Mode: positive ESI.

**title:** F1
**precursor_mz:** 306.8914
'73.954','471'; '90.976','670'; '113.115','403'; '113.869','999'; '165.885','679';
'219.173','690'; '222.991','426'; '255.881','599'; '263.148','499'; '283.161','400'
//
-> Reads as inorganic or metal-containing ion. This scan alone may not settle the call. (p = 0.78). Retention time: 11.0 min. Energy setting: 35.

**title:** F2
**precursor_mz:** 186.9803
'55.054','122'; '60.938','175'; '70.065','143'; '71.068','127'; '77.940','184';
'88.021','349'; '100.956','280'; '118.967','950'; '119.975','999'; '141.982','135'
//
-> Reads as inorganic or metal-containing ion. (p = 0.80) The spectrum may be mixed. Retention time: 11.0 min. Energy setting: 35.

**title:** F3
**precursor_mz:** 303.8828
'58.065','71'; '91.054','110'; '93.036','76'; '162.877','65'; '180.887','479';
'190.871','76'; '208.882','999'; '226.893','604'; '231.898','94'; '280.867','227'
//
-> Reads as inorganic or metal-containing ion. (p = 0.80). Retention time: 11.0 min. Energy setting: 35.

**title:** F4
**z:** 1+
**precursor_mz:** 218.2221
'58.065','163' (C3H8N+); '61.062','58'; '66.009','61'; '67.094','65'; '75.970','59';
'86.096','999' (C5H12N+); '102.958','69'; '122.879','68'
//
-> Ion formula probably C11H28N3O+. (p = 0.81). Retention time: 11.1 min. Energy setting: 35.

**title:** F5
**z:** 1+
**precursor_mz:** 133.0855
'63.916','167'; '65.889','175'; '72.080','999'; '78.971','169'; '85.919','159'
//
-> Composition C6H13O3+; not identified further. Much of the strong signal is not assigned to this ion. Retention time: 11.1 min. Energy setting: 35.

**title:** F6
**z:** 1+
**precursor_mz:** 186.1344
'57.070','61' (C4H9+); '67.095','42'; '70.065','999' (C4H8N+); '72.951','42'; '98.106','47';
'109.084','49'; '112.086','298' (C5H10N3+ loss of C2H6N2O)
//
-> Ion formula probably C7H16N5O+. (p = 0.68). Retention time: 11.1 min. Energy setting: 35.

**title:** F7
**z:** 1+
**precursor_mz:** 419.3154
'109.881','266'; '149.023','999' (C8H5O3+); '178.876','240'; '270.251','268'
//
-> Ion formula probably C26H43O4+. This scan alone may not settle the call. (p = 0.88). Retention time: 11.1 min. Energy setting: 35.
Ranked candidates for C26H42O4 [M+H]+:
- Diisononyl phthalate, CC(C)CCCCCCOC(=O)c1ccccc1C(=O)OCCCCCCC(C)C 0.21
- Maxacalcitol, C=C1C(=CC=C2CCCC3(C)C2CCC3C(C)OCCC(C)(C)O)CC(O)CC1O 0.06
- Octyl decyl phthalate, CCCCCCCCCCOC(=O)c1ccccc1C(=O)OCCCCCCCC 0.04
- Dinonyl phthalate, CCCCCCCCCOC(=O)c1ccccc1C(=O)OCCCCCCCCC 0.03
- none of these 0.66

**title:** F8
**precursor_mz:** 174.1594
'66.971','66'; '72.080','999' (C4H10N+); '73.056','76'; '80.009','69'; '82.118','69';
'86.060','319' (C4H8NO+ loss of C4H12N2); '109.011','78'; '114.098','72'; '157.133','76' (C8H17N2O+ loss of NH3); '174.160','93' (precursor)
//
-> C8H20N3O+; most likely C8H19N3O as [M+H]+. No structure assigned. (p = 0.83). Retention time: 11.1 min. Energy setting: 35.
Ranked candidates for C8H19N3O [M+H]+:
- CC(=O)NCCCCNCCN (in silico) 0.05
- 4-amino-N-(4-aminobutyl)butanamide, NCCCCNC(=O)CCCN 0.04
- N-[2-(4-aminobutylamino)ethyl]acetamide, CC(=O)NCCNCCCCN (in silico) 0.03
- none of these 0.88

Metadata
Source: Homo sapiens
MS platform: Obitrap ID-X Tribrid
Study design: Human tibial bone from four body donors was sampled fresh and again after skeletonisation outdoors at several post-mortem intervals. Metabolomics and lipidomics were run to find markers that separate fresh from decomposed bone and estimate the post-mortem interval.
Decomposition stage: Fresh
Clinical group: deceased body donor
Material: tibial bone
Method: HILIC, positive ESI, metabolomics
Time: 2-10 days (fresh, pre-placement)
Project: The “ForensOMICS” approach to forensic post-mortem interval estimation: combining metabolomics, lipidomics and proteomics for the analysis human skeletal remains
